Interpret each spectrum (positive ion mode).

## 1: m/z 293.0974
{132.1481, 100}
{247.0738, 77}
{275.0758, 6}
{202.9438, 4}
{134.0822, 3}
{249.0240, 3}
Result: Best ion formula, uncertain: C10H17N2O8+. Another ion of the same compound would help confirm this. Much of the strong signal is not assigned to this ion. Eluted at 219 s.

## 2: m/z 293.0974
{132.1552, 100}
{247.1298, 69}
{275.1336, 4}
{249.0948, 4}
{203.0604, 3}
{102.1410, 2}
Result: Best ion formula, uncertain: C10H17N2O8+. Another ion of the same compound would help confirm this. Much of the strong signal is not assigned to this ion. Eluted at 224 s.

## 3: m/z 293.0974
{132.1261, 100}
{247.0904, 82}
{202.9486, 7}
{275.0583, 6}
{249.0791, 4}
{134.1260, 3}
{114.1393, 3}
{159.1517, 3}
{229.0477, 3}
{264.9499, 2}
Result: Reads as metal adduct ion. Eluted at 214 s.

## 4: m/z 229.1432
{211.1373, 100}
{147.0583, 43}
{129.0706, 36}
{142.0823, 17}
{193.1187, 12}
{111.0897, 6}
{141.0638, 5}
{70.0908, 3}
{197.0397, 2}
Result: Best ion formula, uncertain: C12H21O4+. A better scan would help confirm this. Much of the strong signal is not assigned to this ion. Eluted at 214 s.

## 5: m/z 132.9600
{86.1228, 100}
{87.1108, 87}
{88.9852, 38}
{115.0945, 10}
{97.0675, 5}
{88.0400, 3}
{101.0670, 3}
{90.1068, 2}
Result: Reads as inorganic or metal-containing ion. A better scan would help confirm this. Eluted at 214 s.

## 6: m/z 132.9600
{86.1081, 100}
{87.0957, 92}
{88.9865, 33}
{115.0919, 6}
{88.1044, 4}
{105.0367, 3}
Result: Reads as inorganic or metal-containing ion. A better scan would help confirm this. Eluted at 219 s.

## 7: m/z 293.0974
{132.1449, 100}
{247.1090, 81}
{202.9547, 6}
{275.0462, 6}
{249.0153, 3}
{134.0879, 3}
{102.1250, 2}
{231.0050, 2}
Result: Reads as metal adduct ion. A better scan would help confirm this. Eluted at 215 s.

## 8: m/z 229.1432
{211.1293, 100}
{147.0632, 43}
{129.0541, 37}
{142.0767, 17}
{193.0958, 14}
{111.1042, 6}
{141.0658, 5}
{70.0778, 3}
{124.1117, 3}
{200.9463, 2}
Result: Best ion formula, uncertain: C12H21O4+. A better scan would help confirm this. Eluted at 217 s.

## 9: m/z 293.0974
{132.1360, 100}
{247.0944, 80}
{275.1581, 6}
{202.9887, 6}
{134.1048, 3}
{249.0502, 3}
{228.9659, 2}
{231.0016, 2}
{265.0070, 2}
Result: Best ion formula, uncertain: C10H17N2O8+. Another ion of the same compound would help confirm this. Much of the strong signal is not assigned to this ion. Eluted at 216 s.

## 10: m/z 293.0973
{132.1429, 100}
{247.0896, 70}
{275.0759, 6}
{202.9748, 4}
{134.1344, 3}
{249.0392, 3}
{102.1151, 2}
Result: Best ion formula, uncertain: C10H17N2O8+. Another ion of the same compound would help confirm this. Much of the strong signal is not assigned to this ion. Eluted at 220 s.

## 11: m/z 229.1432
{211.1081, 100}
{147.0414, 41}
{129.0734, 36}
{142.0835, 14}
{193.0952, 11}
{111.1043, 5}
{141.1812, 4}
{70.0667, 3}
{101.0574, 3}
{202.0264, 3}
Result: The ion is C12H21O4+. A better scan would help confirm this. Much of the strong signal is not assigned to this ion. Eluted at 218 s.

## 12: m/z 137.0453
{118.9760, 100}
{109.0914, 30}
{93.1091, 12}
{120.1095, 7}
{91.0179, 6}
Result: Best ion formula, uncertain: C5H5N4O+. A better scan would help confirm this. Much of the strong signal is not assigned to this ion. Eluted at 222 s.

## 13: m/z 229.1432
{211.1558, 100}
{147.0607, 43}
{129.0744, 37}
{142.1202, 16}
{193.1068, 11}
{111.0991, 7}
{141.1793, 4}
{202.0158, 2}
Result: The ion is C12H21O4+. A better scan would help confirm this. Much of the strong signal is not assigned to this ion. Eluted at 220 s.

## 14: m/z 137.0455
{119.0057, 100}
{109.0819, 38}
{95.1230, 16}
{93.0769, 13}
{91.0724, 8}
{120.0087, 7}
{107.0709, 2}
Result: Best ion formula, uncertain: C5H5N4O+. A better scan would help confirm this. Much of the strong signal is not assigned to this ion. Eluted at 223 s.

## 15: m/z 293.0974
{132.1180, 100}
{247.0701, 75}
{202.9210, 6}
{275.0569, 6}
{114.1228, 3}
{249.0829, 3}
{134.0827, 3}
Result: Best ion formula, uncertain: C10H17N2O8+. Another ion of the same compound would help confirm this. Much of the strong signal is not assigned to this ion. Eluted at 217 s.

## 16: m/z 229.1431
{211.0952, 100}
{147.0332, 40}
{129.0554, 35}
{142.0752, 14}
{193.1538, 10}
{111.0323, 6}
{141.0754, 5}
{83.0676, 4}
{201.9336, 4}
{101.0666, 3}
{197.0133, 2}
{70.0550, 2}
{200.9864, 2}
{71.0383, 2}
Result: Best ion formula, uncertain: C12H21O4+. A better scan would help confirm this. Much of the strong signal is not assigned to this ion. Eluted at 221 s.

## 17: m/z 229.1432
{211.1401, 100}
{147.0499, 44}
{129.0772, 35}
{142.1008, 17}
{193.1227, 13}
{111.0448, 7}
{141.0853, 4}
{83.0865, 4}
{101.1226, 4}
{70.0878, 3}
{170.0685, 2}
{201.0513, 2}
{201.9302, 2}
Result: Best ion formula, uncertain: C12H21O4+. Much of the strong signal is not assigned to this ion. Eluted at 216 s.

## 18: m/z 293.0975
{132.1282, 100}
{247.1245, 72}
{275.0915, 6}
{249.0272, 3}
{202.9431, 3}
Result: Best ion formula, uncertain: C10H17N2O8+. Another ion of the same compound would help confirm this. Much of the strong signal is not assigned to this ion. Eluted at 222 s.

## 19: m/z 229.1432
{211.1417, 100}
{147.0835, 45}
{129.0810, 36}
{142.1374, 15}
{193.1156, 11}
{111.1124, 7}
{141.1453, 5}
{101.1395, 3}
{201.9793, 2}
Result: Ion C12H21O4+, likely [M+H]+ of C12H20O4; structure open. Much of the strong signal is not assigned to this ion. Eluted at 223 s.

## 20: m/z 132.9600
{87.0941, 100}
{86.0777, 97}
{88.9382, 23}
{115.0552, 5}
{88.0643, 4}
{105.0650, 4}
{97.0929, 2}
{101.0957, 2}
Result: Reads as inorganic or metal-containing ion. A better scan would help confirm this. Eluted at 221 s.

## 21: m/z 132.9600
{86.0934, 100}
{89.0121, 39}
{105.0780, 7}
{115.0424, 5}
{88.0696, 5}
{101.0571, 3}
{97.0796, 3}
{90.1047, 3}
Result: Reads as inorganic or metal-containing ion. A better scan would help confirm this. Eluted at 214 s.

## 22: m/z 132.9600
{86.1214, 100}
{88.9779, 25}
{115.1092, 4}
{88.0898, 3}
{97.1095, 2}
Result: Reads as inorganic or metal-containing ion. A better scan would help confirm this. Eluted at 220 s.

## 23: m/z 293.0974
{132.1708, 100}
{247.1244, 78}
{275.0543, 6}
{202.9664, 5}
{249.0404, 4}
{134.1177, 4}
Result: Reads as metal adduct ion. A better scan would help confirm this. Eluted at 218 s.

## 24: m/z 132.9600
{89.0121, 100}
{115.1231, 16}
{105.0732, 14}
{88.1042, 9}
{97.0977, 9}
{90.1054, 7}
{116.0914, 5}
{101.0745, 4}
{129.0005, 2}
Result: Reads as inorganic or metal-containing ion. A better scan would help confirm this. Eluted at 216 s.

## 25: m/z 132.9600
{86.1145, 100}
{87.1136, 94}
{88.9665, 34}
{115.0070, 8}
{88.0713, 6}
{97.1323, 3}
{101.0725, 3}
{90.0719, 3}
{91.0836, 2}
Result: Reads as inorganic or metal-containing ion. A better scan would help confirm this. Eluted at 218 s.

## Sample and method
Organism: Homo sapiens
Acquired on: LTQ Orbitrap Velos (Thermo Scientific)
Study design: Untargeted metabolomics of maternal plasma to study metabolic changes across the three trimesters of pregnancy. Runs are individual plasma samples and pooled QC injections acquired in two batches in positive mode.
Material: maternal plasma
Dataset: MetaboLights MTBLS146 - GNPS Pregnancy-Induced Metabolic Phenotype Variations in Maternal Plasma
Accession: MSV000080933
